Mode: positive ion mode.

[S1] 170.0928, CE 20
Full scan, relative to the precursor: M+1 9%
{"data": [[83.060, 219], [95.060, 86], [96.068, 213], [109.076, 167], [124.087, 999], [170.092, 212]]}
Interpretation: [M+H]+ of C7H11N3O2, probably 1-Methyl-L-histidine, Cn1cnc(CC(N)C(=O)O)c1. RT 11.2 min.
Structure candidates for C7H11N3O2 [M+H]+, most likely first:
  1-Methyl-L-histidine, Cn1cnc(CC(N)C(=O)O)c1: 0.73
  3-methylhistidine, Cn1cncc1CC(N)C(=O)O: 0.04
  2-amino-3-(2-methyl-1H-imidazol-5-yl)propanoic acid, Cc1ncc(CC(N)C(=O)O)[nH]1: 0.03
  not listed: 0.20
Fragment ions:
  83.060 C4H7N2+ (*c1cn(C)cn1)
  95.060 C5H7N2+ (*Cc1cn(C)cn1)
  109.076 C6H9N2+ (loss of CH3NO2)
  124.087 C6H10N3+ (loss of CH2O2)
  170.092 C7H12N3O2+ precursor

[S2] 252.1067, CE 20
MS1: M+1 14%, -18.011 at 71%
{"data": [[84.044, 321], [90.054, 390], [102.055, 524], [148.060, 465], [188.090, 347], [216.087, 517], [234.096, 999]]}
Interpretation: Ion formula probably C9H18NO7+. A better scan would help confirm this. RT 10.7 min.
Structure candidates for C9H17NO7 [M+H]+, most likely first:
  N-(1-deoxy-fructopyranos-1-yl)-alanine betaine, CC(NCC1(O)OCC(O)C(O)C1O)C(=O)O: 0.24
  N-(1-Deoxy-1-fructosyl)alanine, CC(NCC1(O)OC(CO)C(O)C1O)C(=O)O: 0.13
  not listed: 0.63
Fragment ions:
  84.044 C4H6NO+
  90.054 C3H8NO2+
  102.055 C4H8NO2+
  148.060 C5H10NO4+
  188.090 C8H14NO4+ (loss of CH2O2 + H2O)
  216.087 C9H14NO5+ (loss of 2 H2O)
  234.096 C9H16NO6+ (loss of H2O)

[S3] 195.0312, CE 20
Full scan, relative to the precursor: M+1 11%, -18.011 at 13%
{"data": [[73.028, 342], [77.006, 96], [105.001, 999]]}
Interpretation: Likely formula C6H10O5S ([M+H]+, ion C6H11O5S+). RT 10.7 min.
Structure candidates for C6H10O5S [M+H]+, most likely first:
  3-(2-carboxyethylsulfinyl)propanoic acid, O=C(O)CCS(=O)CCC(=O)O: 0.41
  not listed: 0.59
Fragment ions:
  73.028 C3H5O2+
  77.006 C2H5OS+
  105.001 C3H5O2S+ (loss of C3H6O3)

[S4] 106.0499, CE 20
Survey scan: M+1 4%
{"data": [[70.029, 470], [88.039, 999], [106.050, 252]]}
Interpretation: [M+H]+ of C3H7NO3, probably SERINE, NC(CO)C(=O)O. Class: Carboxylic acids and derivatives. RT 10.6 min.
Structure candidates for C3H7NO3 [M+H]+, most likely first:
  SERINE, NC(CO)C(=O)O: 0.75
  not listed: 0.25
Fragment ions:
  70.029 C3H4NO+ (loss of 2 H2O)
  88.039 C3H6NO2+ (loss of H2O)
  106.050 C3H8NO3+ precursor

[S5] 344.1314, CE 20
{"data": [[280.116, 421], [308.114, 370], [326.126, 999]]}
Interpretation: Likely formula C15H21NO8 ([M+H]+, ion C15H22NO8+). A better scan would help confirm this. RT 11.0 min.
Structure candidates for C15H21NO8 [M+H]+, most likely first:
  N-Fructosyl tyrosine, O=C(O)C(Cc1ccc(O)cc1)NCC1(O)OC(CO)C(O)C1O: 0.07
  N-(1-deoxy-fructopyranos-1-yl)-tyrosine betaine, O=C(O)C(Cc1ccc(O)cc1)NCC1(O)OCC(O)C(O)C1O: 0.07
  not listed: 0.86
Fragment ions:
  280.116 C14H18NO5+ (loss of CH2O2 + H2O)
  308.114 C15H18NO6+ (loss of 2 H2O)
  326.126 C15H20NO7+ (loss of H2O)

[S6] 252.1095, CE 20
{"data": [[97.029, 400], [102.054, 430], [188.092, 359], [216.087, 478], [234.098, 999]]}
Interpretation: Likely formula C9H17NO7 ([M+H]+, ion C9H18NO7+). Class: Carboxylic acids and derivatives. A better scan would help confirm this. RT 11.1 min.
Structure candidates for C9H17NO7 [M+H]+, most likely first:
  N-(1-Deoxy-1-fructosyl)alanine, CC(NCC1(O)OC(CO)C(O)C1O)C(=O)O: 0.17
  N-(1-deoxy-fructopyranos-1-yl)-alanine betaine, CC(NCC1(O)OCC(O)C(O)C1O)C(=O)O: 0.13
  CC(NC(C=O)C(O)C(O)C(O)CO)C(=O)O: 0.11
  CC(NCC(=O)C(O)C(O)C(O)CO)C(=O)O: 0.03
  not listed: 0.56
Fragment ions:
  97.029 C5H5O2+
  102.054 C4H8NO2+
  188.092 C8H14NO4+ (loss of CH2O2 + H2O)
  216.087 C9H14NO5+ (loss of 2 H2O)
  234.098 C9H16NO6+ (loss of H2O)

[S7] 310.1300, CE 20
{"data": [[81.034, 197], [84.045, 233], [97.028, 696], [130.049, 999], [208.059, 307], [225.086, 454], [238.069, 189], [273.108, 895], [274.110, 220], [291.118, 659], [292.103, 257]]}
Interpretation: Ion formula probably C11H21N2O8+. The selected precursor is its M+1 isotope peak. RT 11.0 min.

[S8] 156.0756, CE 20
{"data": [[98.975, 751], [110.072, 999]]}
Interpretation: [M+H]+ of C6H9N3O2: histidine, NC(Cc1c[nH]cn1)C(=O)O, or an isomer much like it. Class: Carboxylic acids and derivatives. RT 11.1 min.
Structure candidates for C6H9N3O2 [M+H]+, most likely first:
  histidine, NC(Cc1c[nH]cn1)C(=O)O: 0.47
  not listed: 0.53
Fragment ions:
  110.072 C5H8N3+ (loss of CH2O2)

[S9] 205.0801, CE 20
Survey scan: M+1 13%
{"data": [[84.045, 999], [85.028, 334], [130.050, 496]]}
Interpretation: Likely formula C7H12N2O5 ([M+H]+, ion C7H13N2O5+). Class: Carboxylic acids and derivatives. RT 10.8 min.
Fragment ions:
  84.045 C4H6NO+
  85.028 C4H5O2+
  130.050 C5H8NO3+ (loss of C2H5NO2)

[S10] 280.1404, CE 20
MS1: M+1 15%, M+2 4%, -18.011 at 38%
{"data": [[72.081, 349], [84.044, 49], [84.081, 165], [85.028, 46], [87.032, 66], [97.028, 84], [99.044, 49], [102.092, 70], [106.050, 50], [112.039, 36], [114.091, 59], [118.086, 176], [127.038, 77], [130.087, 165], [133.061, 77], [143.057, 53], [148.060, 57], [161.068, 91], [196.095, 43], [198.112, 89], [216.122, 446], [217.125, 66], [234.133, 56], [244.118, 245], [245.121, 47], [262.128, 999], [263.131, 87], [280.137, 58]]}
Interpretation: [M+H]+ of C12H17N5O3; a weak lead is N6-Ethyl-deoxyadenosine, CCNc1ncnc2c1ncn2C1CC(O)C(CO)O1 or something close to it. This spectrum alone may not be enough to confirm it. RT 10.7 min.
Structure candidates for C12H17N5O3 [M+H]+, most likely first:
  N6-Ethyl-deoxyadenosine, CCNc1ncnc2c1ncn2C1CC(O)C(CO)O1: 0.42
  CN(C)c1ncnc2c1ncn2C1CC(O)C(CO)O1: 0.05
  not listed: 0.53
Fragment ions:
  72.081 C4H10N+
  84.044 C4H6NO+
  84.081 C5H10N+
  85.028 C4H5O2+
  97.028 C5H5O2+
  99.044 C5H7O2+
  102.092 C5H12NO+
  106.050 C3H8NO3+
  114.091 C6H12NO+
  118.086 C5H12NO2+
  127.038 C6H7O3+
  130.087 C6H12NO2+
  133.061 C4H9N2O3+
  143.057 C4H7N4O2+
  161.068 C4H9N4O3+
  198.112 C10H16NO3+ (loss of C2H2N4)
  216.122 C11H14N5+ (loss of CH2O2 + H2O)
  234.133 C11H16N5O+ (loss of CH2O2)
  244.118 C12H14N5O+ (loss of 2 H2O)
  262.128 C12H16N5O2+ (loss of H2O)
  280.137 C12H18N5O3+ precursor

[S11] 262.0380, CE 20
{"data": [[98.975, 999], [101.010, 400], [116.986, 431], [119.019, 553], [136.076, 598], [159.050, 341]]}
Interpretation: Tentatively tyrosine O-sulfate, NC(Cc1ccc(OS(=O)(=O)O)cc1)C(=O)O (C9H11NO6S, [M+H]+). Class: Carboxylic acids and derivatives. A better scan would help confirm this. The spectrum may be mixed. RT 11.1 min.
Structure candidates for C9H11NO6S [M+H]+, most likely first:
  tyrosine O-sulfate, NC(Cc1ccc(OS(=O)(=O)O)cc1)C(=O)O: 0.58
  not listed: 0.42
Fragment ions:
  98.975 H3O4S+
  136.076 C8H10NO+

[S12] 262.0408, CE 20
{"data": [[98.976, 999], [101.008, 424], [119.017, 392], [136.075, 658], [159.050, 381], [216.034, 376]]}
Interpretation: Tentatively tyrosine O-sulfate, NC(Cc1ccc(OS(=O)(=O)O)cc1)C(=O)O (C9H11NO6S, [M+H]+). Class: Carboxylic acids and derivatives. The spectrum may be mixed. RT 11.1 min.
Structure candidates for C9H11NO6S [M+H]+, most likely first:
  tyrosine O-sulfate, NC(Cc1ccc(OS(=O)(=O)O)cc1)C(=O)O: 0.63
  not listed: 0.37
Fragment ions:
  98.976 H3O4S+
  119.017 C4H7O2S+
  136.075 C8H10NO+
  216.034 C8H10NO4S+ (loss of CH2O2)

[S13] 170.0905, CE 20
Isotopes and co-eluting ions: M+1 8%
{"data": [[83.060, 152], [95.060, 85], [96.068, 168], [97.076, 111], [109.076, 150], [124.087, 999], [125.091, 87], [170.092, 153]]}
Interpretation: [M+H]+ of C7H11N3O2, probably 1-Methyl-L-histidine, Cn1cnc(CC(N)C(=O)O)c1. Class: Carboxylic acids and derivatives. RT 11.0 min.
Structure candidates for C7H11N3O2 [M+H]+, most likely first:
  1-Methyl-L-histidine, Cn1cnc(CC(N)C(=O)O)c1: 0.72
  3-methylhistidine, Cn1cncc1CC(N)C(=O)O: 0.04
  2-amino-3-(2-methyl-1H-imidazol-5-yl)propanoic acid, Cc1ncc(CC(N)C(=O)O)[nH]1: 0.03
  not listed: 0.21
Fragment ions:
  83.060 C4H7N2+ (*c1cn(C)cn1)
  95.060 C5H7N2+ (*Cc1cn(C)cn1)
  97.076 C5H9N2+ (*Cc1cn(C)cn1)
  109.076 C6H9N2+ (loss of CH3NO2)
  124.087 C6H10N3+ (loss of CH2O2)
  170.092 C7H12N3O2+ precursor

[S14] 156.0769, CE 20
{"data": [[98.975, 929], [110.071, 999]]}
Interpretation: [M+H]+ of C6H9N3O2: histidine, NC(Cc1c[nH]cn1)C(=O)O, or an isomer much like it. RT 11.1 min.
Structure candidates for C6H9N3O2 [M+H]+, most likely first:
  histidine, NC(Cc1c[nH]cn1)C(=O)O: 0.47
  not listed: 0.53
Fragment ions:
  110.071 C5H8N3+ (loss of CH2O2)

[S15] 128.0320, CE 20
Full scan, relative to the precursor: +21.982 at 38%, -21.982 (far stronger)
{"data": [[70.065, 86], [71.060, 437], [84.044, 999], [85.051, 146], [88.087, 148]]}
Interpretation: The ion is C3H7NNaO3+. This ion alone may not settle the call. RT 10.7 min.

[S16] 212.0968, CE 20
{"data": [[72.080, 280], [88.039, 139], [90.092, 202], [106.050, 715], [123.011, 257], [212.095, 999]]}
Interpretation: The ion is C7H18NO4S+. Class: Organic sulfonic acids and derivatives. A better scan would help confirm this. RT 10.6 min.
Structure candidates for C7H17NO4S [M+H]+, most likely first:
  C[N+](C)(CCO)CCCS(=O)(=O)[O-]: 0.30
  not listed: 0.70
Fragment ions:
  72.080 C4H10N+
  88.039 C3H6NO2+
  90.092 C4H12NO+
  106.050 C3H8NO3+
  123.011 C3H7O3S+ (loss of C4H11NO)
  212.095 C7H18NO4S+ precursor

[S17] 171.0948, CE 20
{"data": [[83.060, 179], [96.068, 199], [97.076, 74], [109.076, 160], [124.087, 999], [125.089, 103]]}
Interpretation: Likely formula C7H11N3O2 ([M+H]+, ion C7H12N3O2+). Class: Carboxylic acids and derivatives. The selected precursor is its M+1 isotope peak. RT 11.0 min.

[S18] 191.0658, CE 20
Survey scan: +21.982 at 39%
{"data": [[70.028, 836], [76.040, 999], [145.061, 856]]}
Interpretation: Likely formula C6H10N2O5 ([M+H]+, ion C6H11N2O5+). RT 10.9 min.
Structure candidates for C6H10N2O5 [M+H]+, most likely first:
  H-ASP(GLY-OH)-OH, NC(CC(=O)NCC(=O)O)C(=O)O: 0.43
  NC(CC(=O)O)C(=O)NCC(=O)O: 0.08
  Glycyl-dl-aspartic acid, NCC(=O)NC(CC(=O)O)C(=O)O: 0.06
  not listed: 0.43
Fragment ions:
  70.028 C3H4NO+
  76.040 C2H6NO2+
  145.061 C5H9N2O3+ (loss of CH2O2)

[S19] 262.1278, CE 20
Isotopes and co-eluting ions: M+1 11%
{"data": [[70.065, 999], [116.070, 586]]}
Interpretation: Likely formula C11H21NO7 ([M+H-H2O]+, ion C11H20NO6+). Class: Carboxylic acids and derivatives. This ion alone may not settle the call. RT 10.6 min.
Fragment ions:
  70.065 C4H8N+
  116.070 C5H10NO2+

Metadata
Source: Homo sapiens
MS platform: Bruker Impact II QqTOF
Sample: material: serum; method: HILIC; SeQuant ZIC-pHILIC Column; Bruker Impact II QqTOF; clinical group: compensated NAFLD-related cirrhosis; chromatography: HILIC; SeQuant ZIC-pHILIC Column
Title: Cirrhosis-related metabolomics study
Accession: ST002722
